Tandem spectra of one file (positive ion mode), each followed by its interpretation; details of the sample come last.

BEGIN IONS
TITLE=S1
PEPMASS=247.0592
98.9843 100 H4O4P+
113.0343 53
114.0372 5
130.0493 5
131.0571 5
173.0207 10 C3H10O6P+ loss of C3H6O2
182.1171 5
200.1273 16
END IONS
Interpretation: [M+H]+ of C6H15O8P; best candidate, uncertain: glycero-3-phospho-(1'-glycerol), O=P(O)(OCC(O)CO)OCC(O)CO. Likely class: Organic phosphoric acids and derivatives. Confidence 0.53. Eluted at 2.9 min.
Structure candidates for C6H15O8P [M+H]+, most likely first: glycero-3-phospho-(1'-glycerol), O=P(O)(OCC(O)CO)OCC(O)CO 53%; O=P(O)(OCC(O)CO)OC(CO)CO 8%; bis(1,3-dihydroxypropan-2-yl) hydrogen phosphate, O=P(O)(OC(CO)CO)OC(CO)CO 4%; other 35%

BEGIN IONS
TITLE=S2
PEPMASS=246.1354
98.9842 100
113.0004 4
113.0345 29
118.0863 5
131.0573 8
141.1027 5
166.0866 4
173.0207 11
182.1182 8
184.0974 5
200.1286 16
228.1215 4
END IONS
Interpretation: Composition C11H20NO5+; not identified further. Another ion of the same compound would help confirm this. Much of the strong signal is not assigned to this ion. Eluted at 3.0 min.

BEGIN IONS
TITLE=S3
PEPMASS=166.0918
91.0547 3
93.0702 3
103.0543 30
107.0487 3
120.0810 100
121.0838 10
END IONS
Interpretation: Not annotated. Eluted at 4.0 min.

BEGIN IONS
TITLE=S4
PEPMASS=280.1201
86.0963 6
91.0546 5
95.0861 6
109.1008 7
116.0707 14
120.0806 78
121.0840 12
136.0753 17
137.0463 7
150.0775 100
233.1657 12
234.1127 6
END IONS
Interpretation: By mass alone: 120.0806 C8H10N+, 116.0707 C5H10NO2+, 109.1008 C8H13+, 95.0861 C7H11+, 86.0963 C5H12N+. Eluted at 4.1 min.

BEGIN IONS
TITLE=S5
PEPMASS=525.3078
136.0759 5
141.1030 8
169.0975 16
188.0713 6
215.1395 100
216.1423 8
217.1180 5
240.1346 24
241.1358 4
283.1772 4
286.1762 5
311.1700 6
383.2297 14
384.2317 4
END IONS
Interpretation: By mass alone: 169.0975 C8H13N2O2+, 141.1030 C7H13N2O+. Eluted at 4.7 min.

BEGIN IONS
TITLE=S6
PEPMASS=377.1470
99.0442 5 C5H7O2+
120.0810 5 C8H10N+
172.0871 5 C10H10N3+
185.1636 4
243.0879 100 C12H11N4O2+ (*n1c2nc(=O)[nH]c(=O)c-2nc2cc(C)c(C)cc21)
244.0909 14
263.1423 6
359.1359 7 C17H19N4O5+ loss of H2O
377.1463 81 C17H21N4O6+ (precursor)
END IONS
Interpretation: Likely Riboflavin, Cc1cc2nc3c(=O)[nH]c(=O)nc-3n(CC(O)C(O)C(O)CO)c2cc1C (C17H20N4O6, [M+H]+). Likely class: Pteridines and derivatives. Confidence 0.88. Eluted at 10.2 min.
Structure candidates for C17H20N4O6 [M+H]+, most likely first: Riboflavin, Cc1cc2nc3c(=O)[nH]c(=O)nc-3n(CC(O)C(O)C(O)CO)c2cc1C 88%; other 12%

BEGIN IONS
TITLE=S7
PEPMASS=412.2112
104.1071 62 C5H14NO+
105.1096 3
120.0803 7 C8H10N+
125.0010 3
184.0734 100 C5H15NO4P+
185.0766 3
231.1589 2
394.2032 3
396.2162 4
412.2106 9 C17H35NO8P+ (precursor)
END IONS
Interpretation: Tentatively the lipid LPC 9:1;O (C17H34NO8P, [M+H]+). Confidence 0.50. Eluted at 11.3 min.

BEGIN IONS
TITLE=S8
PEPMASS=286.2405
95.0858 11 C7H11+
97.1018 8 C7H13+
123.0795 3
140.1071 49 C8H14NO+
141.1084 4
158.1175 100 C8H16NO2+
159.1210 9
END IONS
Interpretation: Likely formula C16H31NO3 ([M+H]+, ion C16H32NO3+). Confidence 0.76. Eluted at 13.6 min.

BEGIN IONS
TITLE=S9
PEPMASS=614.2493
260.0900 6 C12H15NNaO4+
391.1616 4 C21H24N2NaO4+
437.1689 40 C22H26N2NaO6+
438.1743 10
614.2484 100 C32H37N3NaO8+ (precursor)
END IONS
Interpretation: [M+Na]+ of C32H37N3O8; a weak lead is CC(=O)NC(CCc1ccc(O)cc1)C(=O)NC(CCc1ccc(O)cc1)C(=O)NC(CCc1ccc(O)cc1)C(=O)O or something close to it. Likely class: Polypeptides. Another ion of the same compound would help confirm this. Confidence 0.67. Eluted at 14.6 min.

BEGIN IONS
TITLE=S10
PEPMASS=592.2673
100.1124 3
107.0493 31 C7H7O+
133.0649 6 C9H9O+
150.0916 100 C9H12NO+
151.0948 8
192.1018 3
196.0969 13 C10H14NO3+
220.0966 4
373.1768 23 C20H25N2O5+
374.1801 4
END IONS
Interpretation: [M+H]+ of C32H37N3O8; probably CC(=O)NC(CCc1ccc(O)cc1)C(=O)NC(CCc1ccc(O)cc1)C(=O)NC(CCc1ccc(O)cc1)C(=O)O or a near isomer. Likely class: Polypeptides. Confidence 0.72. Eluted at 14.7 min.
Structure candidates for C32H37N3O8 [M+H]+, most likely first: CC(=O)NC(CCc1ccc(O)cc1)C(=O)NC(CCc1ccc(O)cc1)C(=O)NC(CCc1ccc(O)cc1)C(=O)O 72%; other 28%

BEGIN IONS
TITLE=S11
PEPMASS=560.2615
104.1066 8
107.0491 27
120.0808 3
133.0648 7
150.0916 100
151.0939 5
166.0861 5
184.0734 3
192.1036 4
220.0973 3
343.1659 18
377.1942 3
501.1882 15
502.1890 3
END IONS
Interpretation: By mass alone: 150.0916 C9H12NO+, 104.1066 C5H14NO+. Eluted at 16.7 min.

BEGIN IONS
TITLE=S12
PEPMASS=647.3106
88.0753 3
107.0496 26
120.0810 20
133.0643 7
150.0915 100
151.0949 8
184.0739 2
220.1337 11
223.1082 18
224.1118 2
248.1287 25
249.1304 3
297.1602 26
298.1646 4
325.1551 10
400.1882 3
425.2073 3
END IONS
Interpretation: By mass alone: 150.0915 C9H12NO+, 120.0810 C8H10N+, 107.0496 C7H7O+. Eluted at 17.5 min.

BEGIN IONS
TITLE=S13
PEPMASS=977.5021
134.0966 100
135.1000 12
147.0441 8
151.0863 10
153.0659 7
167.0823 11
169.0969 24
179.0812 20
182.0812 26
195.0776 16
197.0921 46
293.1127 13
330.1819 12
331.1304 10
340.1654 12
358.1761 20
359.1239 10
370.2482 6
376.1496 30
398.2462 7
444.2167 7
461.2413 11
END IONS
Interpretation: By mass alone: 134.0966 C9H12N+. Eluted at 17.9 min.

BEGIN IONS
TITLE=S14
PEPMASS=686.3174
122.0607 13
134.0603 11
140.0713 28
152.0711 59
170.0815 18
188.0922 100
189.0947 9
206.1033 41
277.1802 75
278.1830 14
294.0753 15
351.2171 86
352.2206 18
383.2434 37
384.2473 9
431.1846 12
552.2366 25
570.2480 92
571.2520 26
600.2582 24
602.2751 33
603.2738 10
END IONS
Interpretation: By mass alone: 170.0815 C8H12NO3+, 152.0711 C8H10NO2+, 140.0713 C7H10NO2+, 122.0607 C7H8NO+. Eluted at 18.9 min.

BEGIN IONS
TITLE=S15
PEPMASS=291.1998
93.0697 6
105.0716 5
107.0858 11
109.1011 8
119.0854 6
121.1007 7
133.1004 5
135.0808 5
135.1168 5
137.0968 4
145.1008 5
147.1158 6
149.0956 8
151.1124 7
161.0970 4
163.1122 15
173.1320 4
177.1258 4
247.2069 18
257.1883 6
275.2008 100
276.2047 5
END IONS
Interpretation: No annotation. Eluted at 19.0 min.

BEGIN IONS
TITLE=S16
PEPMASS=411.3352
112.0872 6 C5H10N3+
115.0883 5
116.0711 6 C5H10NO2+
133.1015 4 C10H13+
158.0927 17 C6H12N3O2+
175.1194 14 C6H15N4O2+
184.0730 5
352.2848 9 C21H38NO3+ loss of CH5N3
394.3102 10
411.3345 100 C22H43N4O3+ (precursor)
END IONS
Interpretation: Tentatively the lipid FA 16:1 amide of arginine (C22H42N4O3, [M+H]+). Confidence 0.64. Eluted at 20.1 min.

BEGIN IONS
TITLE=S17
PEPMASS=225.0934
91.0548 4
105.0338 82 C7H5O+
106.0372 7
119.0495 3
133.0283 2
165.0699 39 C13H9+ loss of C2H4O2
166.0738 8
181.0662 2
194.0729 5
197.0965 100 C14H13O+ loss of CO
198.1000 17
225.0923 4 C15H13O2+ (precursor)
END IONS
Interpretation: [M+H-H2O]+ of C15H14O3; best candidate, uncertain: methyl 2-hydroxy-2,2-diphenylacetate, COC(=O)C(O)(c1ccccc1)c1ccccc1. Confidence 0.66. Eluted at 20.2 min.
Structure candidates for C15H14O3 [M+H-H2O]+, most likely first: methyl 2-hydroxy-2,2-diphenylacetate, COC(=O)C(O)(c1ccccc1)c1ccccc1 66%; other 34%

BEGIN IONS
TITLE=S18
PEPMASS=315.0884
91.0545 2
95.0850 2
119.0854 2
131.0864 2
235.1322 3
255.2329 2
296.2955 34
297.2993 12
300.0638 64 C16H12O6+•
301.0673 9
315.0875 100 C17H15O6+ (precursor)
END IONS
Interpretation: Likely formula C17H14O6 ([M+H]+, ion C17H15O6+). Confidence 0.70. Eluted at 20.3 min.
Structure candidates, most likely first: Pectolinarigenin, COc1ccc(-c2cc(=O)c3c(O)c(OC)c(O)cc3o2)cc1 as [M+H]+ 9%; Rosinidin, COc1cc(-c2oc3cc(=[O+]C)cc(O)c-3cc2O)ccc1O as [M]+ 9%; Ermanin, COc1ccc(-c2oc3cc(O)cc(O)c3c(=O)c2OC)cc1 as [M+H]+ 8%; Pilloin, COc1cc(O)c2c(=O)cc(-c3ccc(OC)c(O)c3)oc2c1 as [M+H]+ 7%; other 67%

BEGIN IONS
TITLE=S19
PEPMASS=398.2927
277.1810 2
348.2549 100 C21H34NO3+ loss of CH6O2
349.2578 22
350.2607 2
366.2651 58 C21H36NO4+ loss of CH4O
367.2679 15
END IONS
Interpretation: Best ion formula, uncertain: C22H40NO5+. Confidence 0.73. Eluted at 20.5 min.

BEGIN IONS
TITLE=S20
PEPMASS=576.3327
104.1072 41 C5H14NO+
105.1102 3
125.0000 4 C2H6O4P+
184.0736 100 C5H15NO4P+
185.0767 8
222.0895 4
256.0951 4 C8H19NO6P+
299.1146 11
300.1165 2
410.1965 2
540.3066 2
END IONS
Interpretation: Likely formula C28H50NO9P ([M+H]+, ion C28H51NO9P+). Likely class: Glycerophospholipids. Confidence 0.78. Eluted at 21.7 min.

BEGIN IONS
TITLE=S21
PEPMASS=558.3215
104.1072 52 C5H14NO+
105.1104 2
124.9999 2
184.0736 100 C5H15NO4P+
185.0770 5
258.1106 3
540.3093 13 C28H47NO7P+ loss of H2O
541.3132 4
542.3236 6
END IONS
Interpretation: Tentatively the lipid LPC 20:5;O (C28H48NO8P, [M+H]+). Confidence 0.66. Eluted at 21.8 min.

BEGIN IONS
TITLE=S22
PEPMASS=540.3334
104.1073 58 C5H14NO+
105.1106 5
124.9998 2
184.0736 100 C5H15NO4P+
185.0767 9
258.1107 3
312.1212 6 C11H23NO7P+
502.3305 2
506.3253 2
520.3411 23
521.3430 14
522.3441 3
END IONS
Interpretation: Likely formula C25H50NO9P ([M+H]+, ion C25H51NO9P+). Likely class: Glycerophospholipids. Confidence 0.82. Eluted at 22.2 min.

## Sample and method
Source given for the study: freshwater phytoplankton environmental sample
Acquired on: impact
Run details: setting: eutrophic fishpond; method: C18 reversed-phase, ESI positive, Bruker Impact HD QTOF; extract: 75% methanol in water; material: plankton net biomass from pond surface water
Study: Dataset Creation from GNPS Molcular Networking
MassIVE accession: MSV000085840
